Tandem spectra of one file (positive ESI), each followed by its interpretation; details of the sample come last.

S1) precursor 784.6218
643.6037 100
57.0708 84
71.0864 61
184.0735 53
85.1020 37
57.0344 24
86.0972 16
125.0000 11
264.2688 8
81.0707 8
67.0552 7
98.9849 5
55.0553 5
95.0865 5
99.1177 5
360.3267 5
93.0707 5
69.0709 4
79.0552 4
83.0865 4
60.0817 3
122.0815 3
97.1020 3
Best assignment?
Ion formula C45H87NO7P+; adduct and structure open. Likely class: Glycerophospholipids. (p = 0.92). Retention 7.3 min. Collision energy 40.
Peak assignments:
- 55.0553 C4H7+
- 57.0344 C3H5O+
- 57.0708 C4H9+
- 67.0552 C5H7+
- 69.0709 C5H9+
- 71.0864 C5H11+
- 79.0552 C6H7+
- 81.0707 C6H9+
- 85.1020 C6H13+
- 86.0972 C5H12N+
- 93.0707 C7H9+
- 95.0865 C7H11+
- 98.9849 H4O4P+
- 99.1177 C7H15+
- 125.0000 C2H6O4P+
- 184.0735 C5H15NO4P+

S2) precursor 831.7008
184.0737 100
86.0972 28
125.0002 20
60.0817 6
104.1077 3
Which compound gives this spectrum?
Fragments with one fitting formula: 86.0972 C5H12N+, 60.0817 C3H10N+. Formula: undetermined. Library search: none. Retention 7.3 min. Collision energy 40.

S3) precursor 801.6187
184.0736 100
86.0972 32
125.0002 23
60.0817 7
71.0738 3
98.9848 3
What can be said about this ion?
Best ion formula, uncertain: C45H87NO8P+. The spectrum may be mixed. Retention 7.3 min. Collision energy 40.

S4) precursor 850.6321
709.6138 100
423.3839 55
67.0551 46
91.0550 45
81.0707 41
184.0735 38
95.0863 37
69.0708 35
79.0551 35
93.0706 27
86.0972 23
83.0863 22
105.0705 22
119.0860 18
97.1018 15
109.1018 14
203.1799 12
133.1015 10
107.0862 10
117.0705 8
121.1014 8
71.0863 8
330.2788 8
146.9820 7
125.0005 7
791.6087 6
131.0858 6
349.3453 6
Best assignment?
Ion formula C49H89NO8P+; adduct and structure open. Likely class: Glycerophospholipids. (p = 0.98). Retention 7.2 min. Collision energy 40.
Peak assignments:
- 67.0551 C5H7+
- 69.0708 C5H9+
- 71.0863 C5H11+
- 79.0551 C6H7+
- 81.0707 C6H9+
- 83.0863 C6H11+
- 86.0972 C5H12N+
- 91.0550 C7H7+
- 93.0706 C7H9+
- 95.0863 C7H11+
- 97.1018 C7H13+
- 105.0705 C8H9+
- 107.0862 C8H11+
- 109.1018 C8H13+
- 117.0705 C9H9+
- 119.0860 C9H11+
- 121.1014 C9H13+
- 125.0005 C2H6O4P+
- 131.0858 C10H11+
- 133.1015 C10H13+
- 184.0735 C5H15NO4P+
- 203.1799 C15H23+

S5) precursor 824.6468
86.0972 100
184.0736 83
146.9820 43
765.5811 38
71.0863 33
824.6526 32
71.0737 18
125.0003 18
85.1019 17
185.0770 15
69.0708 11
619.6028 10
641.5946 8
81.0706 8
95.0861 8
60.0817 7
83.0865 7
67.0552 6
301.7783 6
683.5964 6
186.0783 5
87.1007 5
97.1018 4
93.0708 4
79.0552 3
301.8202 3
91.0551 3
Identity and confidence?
Fragments with one fitting formula: 95.0861 C7H11+, 86.0972 C5H12N+, 85.1019 C6H13+, 83.0865 C6H11+, 81.0706 C6H9+, 71.0863 C5H11+, 69.0708 C5H9+. Formula: undetermined. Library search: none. Retention 7.3 min. Collision energy 40.

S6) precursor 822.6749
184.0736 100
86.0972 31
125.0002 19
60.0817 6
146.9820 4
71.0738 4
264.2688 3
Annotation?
Fragments with one fitting formula: 86.0972 C5H12N+, 60.0817 C3H10N+. Formula: undetermined. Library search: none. Retention 7.3 min. Collision energy 40.

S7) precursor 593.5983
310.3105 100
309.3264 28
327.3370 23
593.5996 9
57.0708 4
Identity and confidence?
Best ion formula, uncertain: C38H77N2O2+. This spectrum alone may not be enough to confirm it. Retention 7.3 min. Collision energy 40.

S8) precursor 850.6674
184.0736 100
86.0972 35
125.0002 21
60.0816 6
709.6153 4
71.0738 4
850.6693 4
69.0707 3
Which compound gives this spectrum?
Likely the lipid PC O-42:5 (C50H92NO7P, [M+H]+). (p = 0.88). Retention 7.3 min. Collision energy 40.
Peak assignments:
- 60.0816 C3H10N+
- 86.0972 C5H12N+
- 125.0002 C2H6O4P+
- 184.0736 C5H15NO4P+
- 850.6693 C50H93NO7P+ precursor

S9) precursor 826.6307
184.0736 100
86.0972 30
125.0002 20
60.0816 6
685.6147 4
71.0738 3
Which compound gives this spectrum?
Best ion formula, uncertain: C47H89NO8P+. The spectrum may be mixed. Retention 7.3 min. Collision energy 40.
Peak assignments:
- 60.0816 C3H10N+
- 86.0972 C5H12N+
- 125.0002 C2H6O4P+
- 184.0736 C5H15NO4P+

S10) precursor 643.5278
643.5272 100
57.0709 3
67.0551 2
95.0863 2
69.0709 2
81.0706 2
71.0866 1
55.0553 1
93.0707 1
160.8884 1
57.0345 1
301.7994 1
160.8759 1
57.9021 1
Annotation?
Best ion formula, uncertain: C39H72NaO5+. Retention 7.2 min. Collision energy 40.
Peak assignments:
- 55.0553 C4H7+
- 57.0345 C3H5O+
- 57.0709 C4H9+
- 67.0551 C5H7+
- 69.0709 C5H9+
- 71.0866 C5H11+
- 81.0706 C6H9+
- 93.0707 C7H9+
- 95.0863 C7H11+
- 643.5272 C39H72NaO5+ precursor

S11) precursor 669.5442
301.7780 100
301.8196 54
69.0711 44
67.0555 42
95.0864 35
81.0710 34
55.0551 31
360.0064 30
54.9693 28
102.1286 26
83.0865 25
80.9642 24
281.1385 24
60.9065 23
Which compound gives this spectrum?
Ion formula C41H74NaO5+; adduct and structure open. This ion alone may not settle the call. Retention 7.2 min. Collision energy 40.

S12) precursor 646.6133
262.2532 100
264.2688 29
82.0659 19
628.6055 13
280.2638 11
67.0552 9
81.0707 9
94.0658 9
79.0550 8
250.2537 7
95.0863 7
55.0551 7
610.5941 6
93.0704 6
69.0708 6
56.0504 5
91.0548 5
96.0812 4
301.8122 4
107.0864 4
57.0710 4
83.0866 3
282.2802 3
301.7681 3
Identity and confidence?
Ion formula C42H80NO3+; adduct and structure open. Retention 7.3 min. Collision energy 40.

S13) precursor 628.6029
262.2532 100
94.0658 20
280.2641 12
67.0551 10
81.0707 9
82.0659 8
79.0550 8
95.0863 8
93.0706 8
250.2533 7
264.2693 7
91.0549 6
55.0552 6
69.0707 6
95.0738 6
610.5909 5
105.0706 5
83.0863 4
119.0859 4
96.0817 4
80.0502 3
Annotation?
Ion formula C42H78NO2+; adduct and structure open. Retention 7.4 min. Collision energy 40.

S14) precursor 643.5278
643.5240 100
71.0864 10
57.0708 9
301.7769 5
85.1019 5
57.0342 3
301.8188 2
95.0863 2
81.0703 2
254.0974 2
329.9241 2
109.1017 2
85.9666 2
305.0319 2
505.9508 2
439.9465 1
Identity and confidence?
Fragments with one fitting formula: 109.1017 C8H13+, 95.0863 C7H11+, 85.1019 C6H13+, 81.0703 C6H9+, 71.0864 C5H11+, 57.0342 C3H5O+. Formula: undetermined. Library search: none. Retention 7.3 min. Collision energy 40.

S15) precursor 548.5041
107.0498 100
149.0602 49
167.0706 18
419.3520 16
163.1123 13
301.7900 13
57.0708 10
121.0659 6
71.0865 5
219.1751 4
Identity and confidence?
Likely Irganox 1076, CCCCCCCCCCCCCCCCCCOC(=O)CCc1cc(C(C)(C)C)c(O)c(C(C)(C)C)c1 or a close isomer (C35H62O3, [M+NH4]+). Likely class: Fatty Acyls. (p = 0.79). Retention 7.3 min. Collision energy 40.
Peak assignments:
- 57.0708 C4H9+
- 71.0865 C5H11+
- 107.0498 C7H7O+
- 121.0659 C8H9O+
- 149.0602 C9H9O2+
- 163.1123 C11H15O+
- 167.0706 C9H11O3+
Structure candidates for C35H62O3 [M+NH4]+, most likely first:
- 0.79 Irganox 1076, CCCCCCCCCCCCCCCCCCOC(=O)CCc1cc(C(C)(C)C)c(O)c(C(C)(C)C)c1
- 0.21 none of these

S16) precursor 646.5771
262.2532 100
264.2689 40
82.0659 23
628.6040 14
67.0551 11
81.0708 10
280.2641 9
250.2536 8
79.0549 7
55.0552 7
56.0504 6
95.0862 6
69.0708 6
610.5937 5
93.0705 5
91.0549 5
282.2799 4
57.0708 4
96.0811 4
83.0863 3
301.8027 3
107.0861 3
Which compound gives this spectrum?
Best ion formula, uncertain: C41H76NO4+. The spectrum may be mixed. Retention 7.3 min. Collision energy 40.

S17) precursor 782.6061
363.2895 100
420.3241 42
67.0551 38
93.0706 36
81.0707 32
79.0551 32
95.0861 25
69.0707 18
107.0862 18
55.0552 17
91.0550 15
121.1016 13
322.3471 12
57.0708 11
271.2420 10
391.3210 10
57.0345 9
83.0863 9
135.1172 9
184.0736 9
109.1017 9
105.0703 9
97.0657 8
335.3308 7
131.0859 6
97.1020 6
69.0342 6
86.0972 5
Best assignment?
Ion formula C45H85NO7P+; adduct and structure open. Likely class: Glycerophospholipids. (p = 0.96). Retention 7.3 min. Collision energy 40.
Peak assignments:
- 55.0552 C4H7+
- 57.0345 C3H5O+
- 57.0708 C4H9+
- 67.0551 C5H7+
- 69.0342 C4H5O+
- 69.0707 C5H9+
- 79.0551 C6H7+
- 81.0707 C6H9+
- 83.0863 C6H11+
- 86.0972 C5H12N+
- 91.0550 C7H7+
- 93.0706 C7H9+
- 95.0861 C7H11+
- 97.0657 C6H9O+
- 97.1020 C7H13+
- 105.0703 C8H9+
- 107.0862 C8H11+
- 109.1017 C8H13+
- 121.1016 C9H13+
- 131.0859 C10H11+
- 135.1172 C10H15+
- 184.0736 C5H15NO4P+

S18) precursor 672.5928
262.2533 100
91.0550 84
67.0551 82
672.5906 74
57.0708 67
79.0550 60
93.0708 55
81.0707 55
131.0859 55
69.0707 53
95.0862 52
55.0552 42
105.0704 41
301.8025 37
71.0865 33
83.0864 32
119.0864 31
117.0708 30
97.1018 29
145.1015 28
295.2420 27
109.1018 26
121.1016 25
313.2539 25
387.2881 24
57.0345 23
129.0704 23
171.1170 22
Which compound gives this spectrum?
Fragments with one fitting formula: 145.1015 C11H13+, 131.0859 C10H11+, 129.0704 C10H9+, 121.1016 C9H13+, 119.0864 C9H11+, 117.0708 C9H9+, 109.1018 C8H13+, 105.0704 C8H9+, 97.1018 C7H13+, 95.0862 C7H11+, 93.0708 C7H9+, 91.0550 C7H7+, 83.0864 C6H11+, 81.0707 C6H9+, 79.0550 C6H7+, 71.0865 C5H11+, 69.0707 C5H9+, 67.0551 C5H7+. Formula: undetermined. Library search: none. Retention 7.2 min. Collision energy 40.

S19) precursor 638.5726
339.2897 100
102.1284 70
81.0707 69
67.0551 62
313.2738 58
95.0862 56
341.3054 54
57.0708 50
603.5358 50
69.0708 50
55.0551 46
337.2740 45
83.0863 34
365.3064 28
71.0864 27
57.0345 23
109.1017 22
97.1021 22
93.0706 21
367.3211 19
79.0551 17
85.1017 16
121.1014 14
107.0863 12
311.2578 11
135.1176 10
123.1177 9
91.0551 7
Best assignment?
Ion formula C39H76NO5+; adduct and structure open. Likely class: Glycerolipids. (p = 0.99). Retention 7.2 min. Collision energy 40.
Peak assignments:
- 55.0551 C4H7+
- 57.0345 C3H5O+
- 57.0708 C4H9+
- 67.0551 C5H7+
- 69.0708 C5H9+
- 71.0864 C5H11+
- 79.0551 C6H7+
- 81.0707 C6H9+
- 83.0863 C6H11+
- 85.1017 C6H13+
- 91.0551 C7H7+
- 93.0706 C7H9+
- 95.0862 C7H11+
- 97.1021 C7H13+
- 107.0863 C8H11+
- 109.1017 C8H13+
- 121.1014 C9H13+
- 123.1177 C9H15+
- 135.1176 C10H15+
- 365.3064 C23H41O3+

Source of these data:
Species: Homo sapiens
Acquired on: Thermo Q Exactive HF hybrid Orbitrap
Sample metadata: treatment: mock infection (DMEM only); material: A549 cells; strain: A549; time: 4 days
Data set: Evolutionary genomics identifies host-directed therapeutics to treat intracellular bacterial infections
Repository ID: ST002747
